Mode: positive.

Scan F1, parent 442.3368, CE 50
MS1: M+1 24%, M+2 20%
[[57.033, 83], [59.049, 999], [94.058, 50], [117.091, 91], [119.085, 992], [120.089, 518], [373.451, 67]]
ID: Tentatively PPG (7), CC(O)COC(C)COC(C)COC(C)COC(C)COC(C)COC(C)CO (C21H44O8, [M+NH4]+). It comes off at 48 s.
Peak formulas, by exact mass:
- m/z 119.085 C9H11+
- m/z 117.091 C6H13O2+
- m/z 59.049 C3H7O+
- m/z 57.033 C3H5O+
Ranked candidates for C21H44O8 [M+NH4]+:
- PPG (7), CC(O)COC(C)COC(C)COC(C)COC(C)COC(C)COC(C)CO 0.57
- not listed 0.43

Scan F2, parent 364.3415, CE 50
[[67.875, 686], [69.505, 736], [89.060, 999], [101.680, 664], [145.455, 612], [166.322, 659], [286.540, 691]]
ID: The ion is C20H46NO4+. Another ion of the same compound would help confirm this. Some main peaks are unassigned, so the spectrum may be mixed. The spectrum may be mixed. It comes off at 49 s.

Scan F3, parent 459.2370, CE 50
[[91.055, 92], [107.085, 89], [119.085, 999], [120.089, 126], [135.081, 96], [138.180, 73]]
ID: Best ion formula, uncertain: C26H35O7+. The spectrum may be mixed. It comes off at 49 s.
Peak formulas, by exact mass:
- m/z 135.081 C9H11O+
- m/z 119.085 C9H11+
- m/z 107.085 C8H11+
- m/z 91.055 C7H7+

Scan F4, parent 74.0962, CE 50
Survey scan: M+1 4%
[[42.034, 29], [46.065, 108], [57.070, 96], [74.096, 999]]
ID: The ion is C4H12N+. It comes off at 49 s.
Peak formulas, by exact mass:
- m/z 74.096 C4H12N+ (precursor)
- m/z 57.070 C4H9+ (loss of NH3)
- m/z 46.065 C2H8N+ (loss of C2H4)

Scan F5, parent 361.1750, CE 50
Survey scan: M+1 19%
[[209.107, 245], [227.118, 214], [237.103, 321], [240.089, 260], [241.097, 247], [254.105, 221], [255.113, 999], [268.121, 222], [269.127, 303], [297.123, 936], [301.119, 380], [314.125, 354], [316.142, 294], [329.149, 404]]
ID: Likely formula C19H24N2O5 ([M+H]+, ion C19H25N2O5+). It comes off at 49 s.
Peak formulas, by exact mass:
- m/z 329.149 C18H21N2O4+ (loss of CH4O)
- m/z 316.142 C17H20N2O4+•
- m/z 314.125 C17H18N2O4+•
- m/z 301.119 C16H17N2O4+ (loss of C3H8O)
- m/z 297.123 C17H17N2O3+ (loss of C2H8O2)
- m/z 269.127 C16H17N2O2+ (loss of C3H8O3)
- m/z 268.121 C16H16N2O2+•
- m/z 255.113 C15H15N2O2+ (loss of C4H10O3)
- m/z 254.105 C15H14N2O2+•
- m/z 241.097 C14H13N2O2+ (loss of C5H12O3)
- m/z 240.089 C14H12N2O2+•
- m/z 227.118 C14H15N2O+ (loss of C5H10O4)
- m/z 209.107 C14H13N2+ (loss of C5H12O5)

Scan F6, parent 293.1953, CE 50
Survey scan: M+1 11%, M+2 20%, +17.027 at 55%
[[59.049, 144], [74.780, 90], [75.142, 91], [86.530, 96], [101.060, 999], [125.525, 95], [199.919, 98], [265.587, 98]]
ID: The ion is C14H29O6+. It comes off at 49 s.
Peak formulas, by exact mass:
- m/z 101.060 C5H9O2+ (loss of C9H20O4)
- m/z 59.049 C3H7O+
Ranked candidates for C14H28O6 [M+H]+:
- CC(=O)OC(C)COC(C)COC(C)COC(C)CO (in silico) 0.10
- CC(=O)OC(C)COC(C)COCC(C)OCC(C)O (in silico) 0.03
- not listed 0.87

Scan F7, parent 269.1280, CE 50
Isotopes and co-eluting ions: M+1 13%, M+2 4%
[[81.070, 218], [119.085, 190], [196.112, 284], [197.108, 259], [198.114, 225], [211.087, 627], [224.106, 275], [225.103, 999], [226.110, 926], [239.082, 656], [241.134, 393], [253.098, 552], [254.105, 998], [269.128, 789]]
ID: Likely formula C16H16N2O2 ([M+H]+, ion C16H17N2O2+). It comes off at 49 s.
Peak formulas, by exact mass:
- m/z 269.128 C16H17N2O2+ (precursor)
- m/z 254.105 C15H14N2O2+•
- m/z 241.134 C15H17N2O+ (loss of CO)
- m/z 226.110 C14H14N2O+•
- m/z 224.106 C15H14NO+ (loss of CH3NO)
- m/z 211.087 C13H11N2O+ (loss of C3H6O)
- m/z 198.114 C13H14N2+•
- m/z 197.108 C13H13N2+ (loss of C3H4O2)
- m/z 196.112 C14H14N+ (loss of C2H3NO2)
- m/z 119.085 C9H11+ (loss of C7H6N2O2)
- m/z 81.070 C6H9+ (loss of C10H8N2O2)
Ranked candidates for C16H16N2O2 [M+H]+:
- C=C1C=C(C)c2cc3c(C)cc(O)nc3c(O)c2N1C 0.24
- CC1=C(C)CC2=C(C1)C(=O)c1nc(C)c(C)nc1C2=O 0.09
- CC1(C)C(=O)Nc2cc3c4c([nH]c3cc21)C(=O)CCC4 (in silico) 0.03
- not listed 0.64

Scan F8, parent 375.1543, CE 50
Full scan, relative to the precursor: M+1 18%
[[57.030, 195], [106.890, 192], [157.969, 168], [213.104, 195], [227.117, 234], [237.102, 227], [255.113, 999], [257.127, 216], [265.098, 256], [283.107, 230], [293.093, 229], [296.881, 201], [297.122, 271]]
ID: The ion is C19H23N2O6+. This scan alone may not settle the call. It comes off at 49 s.
Peak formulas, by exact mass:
- m/z 283.107 C16H15N2O3+ (loss of C3H8O3)
- m/z 265.098 C16H13N2O2+ (loss of C3H10O4)
- m/z 257.127 C15H17N2O2+ (loss of C4H6O4)
- m/z 255.113 C15H15N2O2+ (loss of C4H8O4)
- m/z 237.102 C15H13N2O+ (loss of C4H10O5)
- m/z 227.117 C14H15N2O+ (loss of C5H8O5)
Ranked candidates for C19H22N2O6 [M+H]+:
- Cc1cc2cc3c(=O)[nH]c(=O)cc-3n(CC(O)C(O)C(O)CO)c2cc1C 0.22
- not listed 0.78

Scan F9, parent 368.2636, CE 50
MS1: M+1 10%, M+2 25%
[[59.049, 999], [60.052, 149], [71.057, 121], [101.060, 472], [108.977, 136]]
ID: Likely formula C17H34O7 ([M+NH4]+, ion C17H38NO7+). It comes off at 49 s.
Peak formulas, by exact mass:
- m/z 108.977 CHO6+
- m/z 101.060 C5H9O2+
- m/z 59.049 C3H7O+
Ranked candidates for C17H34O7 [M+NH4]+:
- CC(=O)OC(C)COC(C)COC(C)COC(C)COC(C)CO (in silico) 0.06
- CC(=O)OCC(C)OCC(C)OCC(C)OCC(C)OCC(C)O (in silico) 0.06
- not listed 0.88

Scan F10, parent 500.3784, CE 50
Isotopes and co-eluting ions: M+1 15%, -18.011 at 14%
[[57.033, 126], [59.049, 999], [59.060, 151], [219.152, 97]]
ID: Tentatively PPG (8), CC(O)COC(C)COC(C)COC(C)COC(C)COC(C)COC(C)COC(C)CO (C24H50O9, [M+NH4]+). It comes off at 49 s.
Peak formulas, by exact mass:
- m/z 59.049 C3H7O+
- m/z 57.033 C3H5O+
Ranked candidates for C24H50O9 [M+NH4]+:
- PPG (8), CC(O)COC(C)COC(C)COC(C)COC(C)COC(C)COC(C)COC(C)CO 0.54
- not listed 0.46

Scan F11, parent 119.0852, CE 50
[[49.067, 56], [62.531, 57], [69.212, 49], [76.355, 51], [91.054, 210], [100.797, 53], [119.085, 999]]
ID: The ion is C9H11+. This scan alone may not settle the call. It comes off at 49 s.

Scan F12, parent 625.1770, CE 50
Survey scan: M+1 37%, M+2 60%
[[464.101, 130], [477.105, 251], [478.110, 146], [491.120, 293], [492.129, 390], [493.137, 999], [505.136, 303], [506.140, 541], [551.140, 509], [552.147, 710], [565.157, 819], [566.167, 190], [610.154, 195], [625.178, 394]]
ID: Mass differences fit C2H4O2 to 565.157. Ranked ion formulas (unconfirmed): C29H29N4O12+ (score 0.13, explains 83%). It comes off at 49 s.

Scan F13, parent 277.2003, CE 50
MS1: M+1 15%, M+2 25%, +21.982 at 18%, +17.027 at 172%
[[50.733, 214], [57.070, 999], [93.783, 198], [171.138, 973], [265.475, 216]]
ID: The ion is C14H29O5+. Likely class: Fatty Acyls. It comes off at 50 s.
Peak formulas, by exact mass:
- m/z 171.138 C10H19O2+ (loss of C4H10O3)
- m/z 57.070 C4H9+
Ranked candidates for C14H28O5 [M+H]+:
- 2-[2-(2-hydroxyethoxy)ethoxy]ethyl 2-ethylhexanoate, CCCCC(CC)C(=O)OCCOCCOCCO 0.13
- 2-[2-(2-hydroxyethoxy)ethoxy]ethyl octanoate, CCCCCCCC(=O)OCCOCCOCCO 0.05
- 2-[2-(2-hydroxyethoxy)ethoxy]ethyl 6-methylheptanoate, CC(C)CCCCC(=O)OCCOCCOCCO 0.04
- not listed 0.78

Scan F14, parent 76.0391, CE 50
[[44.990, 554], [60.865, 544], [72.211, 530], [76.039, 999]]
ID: Best ion formula, uncertain: C2H6NO2+. This scan alone may not settle the call. Some main peaks are unassigned, so the spectrum may be mixed. It comes off at 50 s.

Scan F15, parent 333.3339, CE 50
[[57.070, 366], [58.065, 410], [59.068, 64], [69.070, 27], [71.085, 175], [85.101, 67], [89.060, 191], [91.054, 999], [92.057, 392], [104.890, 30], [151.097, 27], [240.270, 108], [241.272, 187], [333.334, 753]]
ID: The ion is C23H42N+. The selected precursor is its M+1 isotope peak. The spectrum may be mixed. It comes off at 50 s.

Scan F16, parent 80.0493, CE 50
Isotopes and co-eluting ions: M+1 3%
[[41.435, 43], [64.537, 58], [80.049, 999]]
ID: The ion is C5H6N+. Possibly formed in the source. It comes off at 50 s.

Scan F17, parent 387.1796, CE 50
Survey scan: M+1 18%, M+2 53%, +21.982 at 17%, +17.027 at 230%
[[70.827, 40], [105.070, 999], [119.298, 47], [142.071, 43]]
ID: Likely formula C22H26O6 ([M+H]+, ion C22H27O6+). This scan alone may not settle the call. It comes off at 50 s.
Peak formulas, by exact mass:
- m/z 105.070 C8H9+
Ranked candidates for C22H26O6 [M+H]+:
- Cc1ccc(C2OC3COC(c4ccc(C)cc4)OC3C(C(O)CO)O2)cc1 0.42
- Cc1ccccc1C1OC2COC(c3ccccc3C)OC2C(C(O)CO)O1 0.06
- Cc1ccc(C2OCC(C3OC(c4ccc(C)cc4)OC3C(O)CO)O2)cc1 0.03
- Cc1ccc(C2OCC(C(O)C(O)C3COC(c4ccc(C)cc4)O3)O2)cc1 0.03
- not listed 0.46

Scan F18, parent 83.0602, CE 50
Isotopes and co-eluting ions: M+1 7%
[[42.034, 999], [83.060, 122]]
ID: The ion is C4H7N2+. This scan alone may not settle the call. It comes off at 50 s.
Peak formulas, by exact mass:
- m/z 83.060 C4H7N2+ (precursor)
- m/z 42.034 C2H4N+ (loss of C2H3N)

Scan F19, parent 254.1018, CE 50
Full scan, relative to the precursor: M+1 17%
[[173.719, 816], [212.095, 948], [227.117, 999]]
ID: The ion is C12H16NO5+. This scan alone may not settle the call. Some main peaks are unassigned, so the spectrum may be mixed. It comes off at 50 s.

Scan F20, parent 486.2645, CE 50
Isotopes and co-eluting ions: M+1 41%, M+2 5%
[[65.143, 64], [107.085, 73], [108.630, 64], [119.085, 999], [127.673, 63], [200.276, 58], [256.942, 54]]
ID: Best ion formula, uncertain: C32H32N5+. It comes off at 51 s.
Peak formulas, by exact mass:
- m/z 119.085 C9H11+
- m/z 107.085 C8H11+

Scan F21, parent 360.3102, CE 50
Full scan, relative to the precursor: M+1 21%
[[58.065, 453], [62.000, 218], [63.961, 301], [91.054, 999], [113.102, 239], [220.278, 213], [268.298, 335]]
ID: Best ion formula, uncertain: C20H42NO4+. This scan alone may not settle the call. It comes off at 51 s.
Peak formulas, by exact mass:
- m/z 91.054 C7H7+
- m/z 58.065 C3H8N+

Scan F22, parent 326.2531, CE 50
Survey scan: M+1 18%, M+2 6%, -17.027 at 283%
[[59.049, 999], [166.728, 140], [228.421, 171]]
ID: [M+NH4]+ of C15H32O6, probably PPG (5), CC(O)COC(C)COC(C)COC(C)COC(C)CO. Likely class: Organooxygen compounds. Another ion of the same compound would help confirm this. It comes off at 51 s.
Peak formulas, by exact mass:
- m/z 59.049 C3H7O+

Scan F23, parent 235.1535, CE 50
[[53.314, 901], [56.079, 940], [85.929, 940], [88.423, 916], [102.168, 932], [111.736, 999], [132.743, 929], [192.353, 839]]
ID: Best ion formula, uncertain: C11H23O5+. This scan alone may not settle the call. Some main peaks are unassigned, so the spectrum may be mixed. The spectrum may be mixed. It comes off at 51 s.

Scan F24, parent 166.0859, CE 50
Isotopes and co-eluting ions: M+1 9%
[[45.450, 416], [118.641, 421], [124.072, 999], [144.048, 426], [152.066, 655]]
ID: The ion is C9H12NO2+. Some main peaks are unassigned, so the spectrum may be mixed. It comes off at 51 s.

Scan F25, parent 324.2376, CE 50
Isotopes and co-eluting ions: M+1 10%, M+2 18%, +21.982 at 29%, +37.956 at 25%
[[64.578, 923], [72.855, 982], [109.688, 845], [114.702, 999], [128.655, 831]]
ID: Best ion formula, uncertain: C15H34NO6+. This scan alone may not settle the call. Some main peaks are unassigned, so the spectrum may be mixed. It comes off at 51 s.

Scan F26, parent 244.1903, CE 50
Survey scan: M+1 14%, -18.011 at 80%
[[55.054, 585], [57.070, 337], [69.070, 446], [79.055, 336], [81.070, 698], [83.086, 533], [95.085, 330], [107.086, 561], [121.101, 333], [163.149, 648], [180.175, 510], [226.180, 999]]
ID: Likely formula C13H25NO3 ([M+H]+, ion C13H26NO3+). It comes off at 51 s.
Peak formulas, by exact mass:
- m/z 226.180 C13H24NO2+ (loss of H2O)
- m/z 180.175 C12H22N+ (loss of CH2O2 + H2O)
- m/z 163.149 C12H19+ (loss of CH7NO3)
- m/z 121.101 C9H13+ (loss of C4H13NO3)
- m/z 107.086 C8H11+ (loss of C5H15NO3)
- m/z 95.085 C7H11+ (loss of C6H15NO3)
- m/z 83.086 C6H11+ (loss of C7H15NO3)
- m/z 81.070 C6H9+ (loss of C7H17NO3)
- m/z 79.055 C6H7+ (loss of C7H19NO3)
- m/z 69.070 C5H9+ (loss of C8H17NO3)
- m/z 57.070 C4H9+ (loss of C9H17NO3)
- m/z 55.054 C4H7+ (loss of C9H19NO3)
Ranked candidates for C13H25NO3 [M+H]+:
- CN(C)C(=O)CCCCCCCCCC(=O)O (in silico) 0.09
- N-Undecanoylglycine, CCCCCCCCCCC(=O)NCC(=O)O 0.04
- 12-formamidododecanoic acid, O=CNCCCCCCCCCCCC(=O)O 0.04
- 12-(methylamino)-12-oxododecanoic acid, CNC(=O)CCCCCCCCCCC(=O)O 0.03
- not listed 0.80

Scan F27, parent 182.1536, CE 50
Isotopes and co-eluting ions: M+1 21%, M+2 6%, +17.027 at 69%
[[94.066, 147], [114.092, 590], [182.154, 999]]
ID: Likely formula C11H19NO ([M+H]+, ion C11H20NO+). This scan alone may not settle the call. It comes off at 51 s.
Peak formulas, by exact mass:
- m/z 182.154 C11H20NO+ (precursor)
- m/z 114.092 C6H12NO+ (loss of C5H8)
- m/z 94.066 C6H8N+ (loss of C5H12O)

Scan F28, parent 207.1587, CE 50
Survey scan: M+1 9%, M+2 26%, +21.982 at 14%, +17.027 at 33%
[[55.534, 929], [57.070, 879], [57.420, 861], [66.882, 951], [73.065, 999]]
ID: The ion is C10H23O4+. Some main peaks are unassigned, so the spectrum may be mixed. It comes off at 52 s.

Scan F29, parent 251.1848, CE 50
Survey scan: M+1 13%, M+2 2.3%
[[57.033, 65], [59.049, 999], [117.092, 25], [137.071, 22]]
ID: Tentatively Tetrapropylene glycol, CC(O)COC(C)COC(C)COC(C)CO (C12H26O5, [M+H]+). It comes off at 52 s.
Peak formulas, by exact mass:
- m/z 59.049 C3H7O+ (loss of C9H20O4)
- m/z 57.033 C3H5O+ (loss of C9H22O4)
Ranked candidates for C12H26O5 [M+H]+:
- Tetrapropylene glycol, CC(O)COC(C)COC(C)COC(C)CO 0.52
- CC(O)COCC(C)OC(C)COCC(C)O 0.07
- 1-[2-[2-(2-hydroxypropoxy)propoxy]propoxy]propan-2-ol, CC(O)COCC(C)OCC(C)OCC(C)O 0.06
- 3-[3-[3-(3-hydroxypropoxy)propoxy]propoxy]propan-1-ol, OCCCOCCCOCCCOCCCO 0.04
- not listed 0.31

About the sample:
Acquired on: Thermo Orbitrap Exploris 240
Run type: pooled QC
Sample: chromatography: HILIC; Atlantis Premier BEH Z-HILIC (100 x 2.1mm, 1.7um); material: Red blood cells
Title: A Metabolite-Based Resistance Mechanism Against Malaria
